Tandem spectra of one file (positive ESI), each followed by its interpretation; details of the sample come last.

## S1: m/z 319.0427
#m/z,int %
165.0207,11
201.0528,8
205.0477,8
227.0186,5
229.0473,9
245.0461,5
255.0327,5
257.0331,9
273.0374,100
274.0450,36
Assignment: Ion formula probably C15H11O8+. Eluted at 187 s.
Peak formulas, by exact mass: 201.0528 = C12H9O3+ loss of C3H2O5 | 205.0477 = C11H9O4+ loss of C4H2O4 | 227.0186 = C9H7O7+ loss of C6H4O | 229.0473 = C13H9O4+ loss of C2H2O4 | 245.0461 = C13H9O5+ loss of C2H2O3 | 273.0374 = C14H9O6+ loss of CH2O2

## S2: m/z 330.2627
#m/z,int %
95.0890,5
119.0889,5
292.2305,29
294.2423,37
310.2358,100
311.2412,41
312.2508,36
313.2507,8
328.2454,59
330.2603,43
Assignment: Ion formula probably C18H36NO4+. Eluted at 196 s.

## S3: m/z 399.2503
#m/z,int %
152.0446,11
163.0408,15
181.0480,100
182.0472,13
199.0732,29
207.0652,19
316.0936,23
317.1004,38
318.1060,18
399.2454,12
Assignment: Ion formula C18H40O7P+; adduct and structure open. This ion alone may not settle the call. Eluted at 229 s.

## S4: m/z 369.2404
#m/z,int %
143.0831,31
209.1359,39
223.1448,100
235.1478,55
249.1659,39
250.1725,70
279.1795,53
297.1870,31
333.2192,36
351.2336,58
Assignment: Ion formula probably C24H33O3+. Eluted at 237 s.
Peak formulas, by exact mass: 235.1478 = C18H19+ loss of C6H14O3 | 297.1870 = C20H25O2+ loss of C4H8O | 333.2192 = C24H29O+ loss of 2 H2O | 351.2336 = C24H31O2+ loss of H2O

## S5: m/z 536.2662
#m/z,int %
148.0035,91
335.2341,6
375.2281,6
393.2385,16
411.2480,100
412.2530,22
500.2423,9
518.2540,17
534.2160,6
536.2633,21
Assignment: [M+Na]+ of C26H43NO7S; a weak lead is CC(CCC(=O)NCCS(=O)(=O)O)C1CCC2C3C(O)CC4CC(O)CCC4(C)C3CC(=O)C12C or something close to it. Class: Steroids and steroid derivatives. Eluted at 242 s.
Peak formulas, by exact mass: 411.2480 = C24H36NaO4+ loss of C2H7NO3S | 518.2540 = C26H41NNaO6S+ loss of H2O | 536.2633 = precursor

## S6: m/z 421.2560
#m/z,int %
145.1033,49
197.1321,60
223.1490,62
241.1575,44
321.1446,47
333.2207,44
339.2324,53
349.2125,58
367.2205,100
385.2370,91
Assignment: Likely formula C24H36O6 ([M+H]+, ion C24H37O6+). Eluted at 245 s.
Peak formulas, by exact mass: 197.1321 = C15H17+ | 223.1490 = C17H19+ loss of C7H18O6 | 241.1575 = C17H21O+ loss of C7H16O5 | 339.2324 = C23H31O2+ loss of CH6O4 | 349.2125 = C24H29O2+ loss of H8O4 | 385.2370 = C24H33O4+ loss of 2 H2O

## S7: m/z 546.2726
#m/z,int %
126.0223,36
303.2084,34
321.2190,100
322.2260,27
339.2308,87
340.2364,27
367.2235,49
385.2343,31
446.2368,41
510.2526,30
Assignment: [M+H]+ of C26H43NO9S; a weak lead is CC(CCC(=O)NCC(=O)O)C1CCC2C3C(O)CC4CC(OS(=O)(=O)O)CCC4(C)C3CC(O)C12C or something close to it. Class: Steroids and steroid derivatives. This scan alone may not settle the call. Eluted at 256 s.
Chance of each structure for C26H43NO9S [M+H]+: 27% CC(CCC(=O)NCC(=O)O)C1CCC2C3C(O)CC4CC(OS(=O)(=O)O)CCC4(C)C3CC(O)C12C | 8% CC(CCC(=O)NCC(=O)O)C1CCC2C3C(OS(=O)(=O)O)CC4CC(O)CCC4(C)C3CC(O)C12C | 65% other
Peak formulas, by exact mass: 126.0223 = C2H8NO3S+ | 303.2084 = C23H27+ | 321.2190 = C23H29O+ | 339.2308 = C23H31O2+ | 367.2235 = C24H31O3+ loss of C2H13NO6S | 385.2343 = C24H33O4+ loss of C2H11NO5S | 510.2526 = C26H40NO7S+ loss of 2 H2O

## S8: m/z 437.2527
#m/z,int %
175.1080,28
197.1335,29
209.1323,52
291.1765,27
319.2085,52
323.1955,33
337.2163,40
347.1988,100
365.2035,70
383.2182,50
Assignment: Ion formula probably C24H37O7+. Eluted at 263 s.
Peak formulas, by exact mass: 197.1335 = C15H17+ | 209.1323 = C16H17+ | 291.1765 = C21H23O+ loss of C3H14O6 | 319.2085 = C16H31O6+ loss of C8H6O | 337.2163 = C23H29O2+ loss of CH8O5 | 347.1988 = C24H27O2+ loss of H10O5 | 383.2182 = C24H31O4+ loss of 3 H2O

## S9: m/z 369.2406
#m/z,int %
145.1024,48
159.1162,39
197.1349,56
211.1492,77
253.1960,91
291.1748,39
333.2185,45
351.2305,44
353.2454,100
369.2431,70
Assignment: Ion formula C24H33O3+; adduct and structure open. Class: Steroids and steroid derivatives. Eluted at 267 s.
Peak formulas, by exact mass: 145.1024 = C11H13+ | 159.1162 = C12H15+ | 211.1492 = C16H19+ loss of C8H14O3 | 253.1960 = C19H25+ loss of C5H8O3 | 291.1748 = C21H23O+ loss of C3H10O2 | 333.2185 = C24H29O+ loss of 2 H2O | 351.2305 = C24H31O2+ loss of H2O | 369.2431 = precursor

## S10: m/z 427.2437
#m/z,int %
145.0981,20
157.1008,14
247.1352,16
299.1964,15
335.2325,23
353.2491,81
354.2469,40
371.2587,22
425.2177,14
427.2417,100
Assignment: Ion formula probably C24H36NaO5+. Eluted at 269 s.
Peak formulas, by exact mass: 157.1008 = C12H13+ | 299.1964 = C18H28NaO2+ loss of C6H8O3 | 335.2325 = C22H32NaO+ loss of C2H4O4 | 353.2491 = C24H33O2+ loss of H3NaO3 | 427.2417 = precursor

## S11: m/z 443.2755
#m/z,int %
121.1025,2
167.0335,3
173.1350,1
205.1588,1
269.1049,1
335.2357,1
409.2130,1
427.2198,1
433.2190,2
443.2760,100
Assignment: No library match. Formula: undetermined. Fragments with one fitting formula: 121.1025 C9H13+. Eluted at 320 s.

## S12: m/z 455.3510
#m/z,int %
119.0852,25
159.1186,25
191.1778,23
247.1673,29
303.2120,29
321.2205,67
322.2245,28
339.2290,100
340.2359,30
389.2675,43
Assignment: Ion formula probably C30H47O3+. Eluted at 326 s.
Peak formulas, by exact mass: 119.0852 = C9H11+ | 191.1778 = C14H23+ | 247.1673 = C16H23O2+ | 339.2290 = C23H31O2+ loss of C7H16O

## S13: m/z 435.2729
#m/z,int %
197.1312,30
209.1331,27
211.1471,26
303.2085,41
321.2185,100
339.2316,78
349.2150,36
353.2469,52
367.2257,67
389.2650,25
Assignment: Ion formula probably C25H39O6+. This ion alone may not settle the call. Eluted at 337 s.
Peak formulas, by exact mass: 197.1312 = C15H17+ | 209.1331 = C16H17+ | 211.1471 = C16H19+ | 303.2085 = C23H27+ loss of C2H12O6 | 321.2185 = C23H29O+ loss of C2H10O5 | 339.2316 = C23H31O2+ loss of C2H8O4 | 349.2150 = C24H29O2+ loss of CH10O4 | 353.2469 = C24H33O2+ loss of CH6O4 | 367.2257 = C24H31O3+ loss of CH8O3 | 389.2650 = C24H37O4+ loss of CH2O2

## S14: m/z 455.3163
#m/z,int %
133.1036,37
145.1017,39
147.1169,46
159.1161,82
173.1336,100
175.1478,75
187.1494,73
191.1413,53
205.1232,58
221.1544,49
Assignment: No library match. Formula: undetermined. Fragments with one fitting formula: 147.1169 C11H15+, 145.1017 C11H13+. Eluted at 342 s.

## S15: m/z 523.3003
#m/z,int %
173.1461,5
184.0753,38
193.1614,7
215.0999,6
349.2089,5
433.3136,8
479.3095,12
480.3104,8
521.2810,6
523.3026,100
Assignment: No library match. Formula: undetermined. Mass differences fit CO2 to 479.3095. Eluted at 343 s.

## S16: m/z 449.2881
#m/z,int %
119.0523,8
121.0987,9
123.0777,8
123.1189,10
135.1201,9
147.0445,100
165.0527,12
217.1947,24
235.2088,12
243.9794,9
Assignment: Ion formula probably C26H41O6+. Eluted at 375 s.
Peak formulas, by exact mass: 147.0445 = C9H7O2+ | 165.0527 = C9H9O3+ | 217.1947 = C16H25+

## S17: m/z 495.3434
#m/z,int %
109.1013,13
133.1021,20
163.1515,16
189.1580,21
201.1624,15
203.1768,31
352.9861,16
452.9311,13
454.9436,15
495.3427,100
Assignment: Ion formula probably C30H48NaO4+. Eluted at 375 s.

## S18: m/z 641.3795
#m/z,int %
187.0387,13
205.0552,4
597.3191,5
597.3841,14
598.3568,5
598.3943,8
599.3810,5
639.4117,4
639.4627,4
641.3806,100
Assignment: Ion formula probably C39H54NaO6+. Eluted at 417 s.

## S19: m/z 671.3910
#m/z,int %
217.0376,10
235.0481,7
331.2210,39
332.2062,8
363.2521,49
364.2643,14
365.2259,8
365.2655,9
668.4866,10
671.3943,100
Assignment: [M+Na]+ of C40H56O7; a weak lead is Eucalyptolic acid, COc1cc(C=CC(=O)OC2C(O)CC3(C)C(CCC4(C)C3CC=C3C5CC(C)(C)CCC5(C(=O)O)CCC34C)C2(C)C)ccc1O or something close to it. Class: Prenol lipids. This ion alone may not settle the call. Eluted at 425 s.
Peak formulas, by exact mass: 331.2210 = C19H32NaO3+ | 671.3943 = precursor

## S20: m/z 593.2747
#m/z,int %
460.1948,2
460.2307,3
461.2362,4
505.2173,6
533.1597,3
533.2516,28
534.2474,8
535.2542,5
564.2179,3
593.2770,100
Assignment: Ion formula probably C35H37N4O5+. This ion alone may not settle the call. Eluted at 454 s.
Peak formulas, by exact mass: 460.2307 = C32H30NO2+ loss of C3H7N3O3 | 461.2362 = C30H29N4O+ loss of C5H8O4 | 533.2516 = C33H33N4O3+ loss of C2H4O2 | 593.2770 = precursor

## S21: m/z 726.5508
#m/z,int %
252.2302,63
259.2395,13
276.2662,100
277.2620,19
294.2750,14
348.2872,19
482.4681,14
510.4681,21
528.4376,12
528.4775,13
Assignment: Probably HexCer 35:3;O3, C41H75NO9, as [M+H]+. Eluted at 499 s.
Peak formulas, by exact mass: 252.2302 = C16H30NO+ | 259.2395 = C19H31+ | 276.2662 = C19H34N+ | 348.2872 = C22H38NO2+ | 528.4775 = C35H62NO2+ loss of C6H14O7

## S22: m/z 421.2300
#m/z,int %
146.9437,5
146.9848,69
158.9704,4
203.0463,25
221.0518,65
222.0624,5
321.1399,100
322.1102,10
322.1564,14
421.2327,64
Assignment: Ion formula C18H39NaO7P+; adduct and structure open. This scan alone may not settle the call. Eluted at 507 s.

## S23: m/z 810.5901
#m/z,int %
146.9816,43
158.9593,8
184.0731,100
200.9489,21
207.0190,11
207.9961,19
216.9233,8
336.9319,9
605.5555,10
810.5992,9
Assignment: Probably PC 38:4, C46H84NO8P, as [M+H]+. This scan alone may not settle the call. Eluted at 520 s.
Peak formulas, by exact mass: 184.0731 = C5H15NO4P+ | 207.0190 = C10H8O3P+ | 810.5992 = precursor

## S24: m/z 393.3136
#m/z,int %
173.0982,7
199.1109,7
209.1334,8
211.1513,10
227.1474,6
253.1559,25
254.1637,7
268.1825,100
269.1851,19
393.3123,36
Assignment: Ion formula probably C28H41O+. The call may need more than this one scan. Eluted at 538 s.
Chance of each structure for C28H40O [M+H]+: 18% Ergosta-4,6,8(14),22-tetraen-3-one, CC(C)C(C)C=CC(C)C1CCC2=C3C=CC4=CC(=O)CCC4(C)C3CCC21C | 82% other
Peak formulas, by exact mass: 199.1109 = C14H15O+ loss of C14H26 | 209.1334 = C16H17+ loss of C12H24O | 253.1559 = C18H21O+ loss of C10H20 | 393.3123 = precursor

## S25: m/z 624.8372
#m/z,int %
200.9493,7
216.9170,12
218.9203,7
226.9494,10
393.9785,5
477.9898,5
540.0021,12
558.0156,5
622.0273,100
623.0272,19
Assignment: Reads as inorganic or metal-containing ion. This scan alone may not settle the call. Eluted at 555 s.

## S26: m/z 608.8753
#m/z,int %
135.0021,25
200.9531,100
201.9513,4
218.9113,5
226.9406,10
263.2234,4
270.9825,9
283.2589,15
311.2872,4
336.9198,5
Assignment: Reads as inorganic or metal-containing ion. Eluted at 559 s.

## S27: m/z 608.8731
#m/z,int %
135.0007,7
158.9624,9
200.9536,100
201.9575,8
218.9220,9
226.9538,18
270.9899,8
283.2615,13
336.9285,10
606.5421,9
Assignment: Reads as inorganic or metal-containing ion. Eluted at 562 s.

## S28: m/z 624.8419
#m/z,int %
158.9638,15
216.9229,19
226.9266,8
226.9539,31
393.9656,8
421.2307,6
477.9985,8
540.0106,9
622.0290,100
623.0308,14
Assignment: Reads as inorganic or metal-containing ion. This scan alone may not settle the call. Eluted at 573 s.

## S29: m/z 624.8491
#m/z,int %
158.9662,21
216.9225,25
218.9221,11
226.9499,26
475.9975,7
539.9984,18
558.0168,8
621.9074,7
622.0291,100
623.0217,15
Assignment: Reads as inorganic or metal-containing ion. This scan alone may not settle the call. Eluted at 574 s.

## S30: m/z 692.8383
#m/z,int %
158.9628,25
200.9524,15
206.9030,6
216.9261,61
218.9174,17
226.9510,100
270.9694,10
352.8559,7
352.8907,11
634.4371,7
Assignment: Reads as inorganic or metal-containing ion. Eluted at 580 s.

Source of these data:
Source given for the study: animalia
Instrument: maXis
Preparation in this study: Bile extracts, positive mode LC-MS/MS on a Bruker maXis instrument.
Method: positive mode LC-MS/MS, maXis
Material: bile
Project: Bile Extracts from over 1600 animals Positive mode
Keywords: Bile Acids, Animals, Bile Salts
